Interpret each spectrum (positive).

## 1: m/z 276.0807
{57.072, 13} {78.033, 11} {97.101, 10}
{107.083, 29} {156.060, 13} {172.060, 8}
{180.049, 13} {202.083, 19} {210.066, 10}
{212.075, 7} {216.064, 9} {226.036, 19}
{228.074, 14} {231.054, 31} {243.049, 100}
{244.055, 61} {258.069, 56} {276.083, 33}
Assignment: Best ion formula, uncertain: C13H14N3O2S+. RT 1012 s.

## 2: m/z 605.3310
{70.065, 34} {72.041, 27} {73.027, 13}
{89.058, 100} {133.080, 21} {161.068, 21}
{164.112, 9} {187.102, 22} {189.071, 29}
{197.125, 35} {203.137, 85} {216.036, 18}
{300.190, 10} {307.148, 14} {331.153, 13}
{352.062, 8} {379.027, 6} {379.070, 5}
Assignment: By mass alone: 89.058 C4H9O2+, 73.027 C3H5O2+, 70.065 C4H8N+. Often a marker: 89.058 (polyethylene glycol unit), 70.065 (proline immonium); isomers are possible. RT 1045 s.

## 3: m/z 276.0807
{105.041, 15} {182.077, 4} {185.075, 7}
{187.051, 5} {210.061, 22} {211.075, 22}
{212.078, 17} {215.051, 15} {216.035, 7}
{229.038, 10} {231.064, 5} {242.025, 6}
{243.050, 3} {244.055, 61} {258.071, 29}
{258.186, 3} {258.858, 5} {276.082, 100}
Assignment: [M+H]+ of C13H13N3O2S, probably Collismycin A, COc1cc(-c2ccccn2)nc(C=NO)c1SC. RT 1052 s.
Ranked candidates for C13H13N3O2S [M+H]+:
  Collismycin A, COc1cc(-c2ccccn2)nc(C=NO)c1SC (0.81)
  other (0.19)
Annotated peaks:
  276.082: precursor
  258.071: C13H12N3OS+ (H2O lost)
  244.055: C12H10N3OS+ (CH4O lost)
  187.051: C10H7N2O2+ (C3H7NS lost)

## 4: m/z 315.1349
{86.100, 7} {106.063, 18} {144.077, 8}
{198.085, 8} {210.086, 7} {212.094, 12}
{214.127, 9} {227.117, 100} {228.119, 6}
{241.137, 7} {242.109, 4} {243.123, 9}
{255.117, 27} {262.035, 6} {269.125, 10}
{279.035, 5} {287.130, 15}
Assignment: Best ion formula, uncertain: C17H19N2O4+. RT 1016 s.
Annotated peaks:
  227.117: C14H15N2O+ (C3H4O3 lost)

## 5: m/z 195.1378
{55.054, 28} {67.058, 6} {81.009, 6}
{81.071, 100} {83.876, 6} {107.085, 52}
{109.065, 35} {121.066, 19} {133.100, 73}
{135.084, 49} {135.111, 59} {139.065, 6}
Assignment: Likely formula C12H18O2 ([M+H]+, ion C12H19O2+). RT 1064 s.
Ranked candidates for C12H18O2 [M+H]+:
  C=C(C)C1CC=C(C)C(OC(C)=O)C1 (0.38)
  (2-methyl-5-prop-1-en-2-ylcyclohexen-1-yl) acetate, C=C(C)C1CCC(C)=C(OC(C)=O)C1 (0.15)
  C=C1C(C)CC(=CC(=O)OC)CC1C (0.04)
  other (0.43)
Annotated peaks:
  133.100: C10H13+ (C2H6O2 lost)
  121.066: C8H9O+ (C4H10O lost)
  109.065: C7H9O+ (C5H10O lost)
  107.085: C8H11+ (C4H8O2 lost)
  81.071: C6H9+
  55.054: C4H7+

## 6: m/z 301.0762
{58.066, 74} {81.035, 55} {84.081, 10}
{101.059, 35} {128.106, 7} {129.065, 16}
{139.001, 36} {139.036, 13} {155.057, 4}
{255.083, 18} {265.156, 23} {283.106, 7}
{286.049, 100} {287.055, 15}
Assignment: By mass alone: 84.081 C5H10N+, 81.035 C5H5O+, 58.066 C3H8N+. Candidate ion formulas, none certain: C8H14N4NaO7+ (79% of fragment height). RT 1071 s.

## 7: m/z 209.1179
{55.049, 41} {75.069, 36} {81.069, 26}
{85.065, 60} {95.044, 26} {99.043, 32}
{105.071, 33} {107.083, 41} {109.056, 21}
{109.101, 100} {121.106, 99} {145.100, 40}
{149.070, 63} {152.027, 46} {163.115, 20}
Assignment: Best ion formula, uncertain: C12H17O3+. Much of the strong signal is not assigned to this ion. RT 1053 s.

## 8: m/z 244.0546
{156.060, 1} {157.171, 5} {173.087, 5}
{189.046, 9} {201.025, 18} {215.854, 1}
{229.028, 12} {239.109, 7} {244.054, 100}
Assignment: Best ion formula, uncertain: C14H11ClNO+. A better scan would help confirm this. RT 1033 s.

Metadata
Organism: Nocardia sp.
MS platform: 6530A Q-TOF LC/MS
Study design: Extracts of environmental Streptomyces and Nocardia actinobacterial isolates from Mexico were profiled by LC-MS/MS for natural products discovery. The design is a survey of isolates without treatment groups.
Strain: CC227C
Latitude and longitude as deposited: 26.59 N, 102.03 W
Data set: Mexican Actinobacterial Isolates
Tags: Streptomyces, Nocardia, Natural products
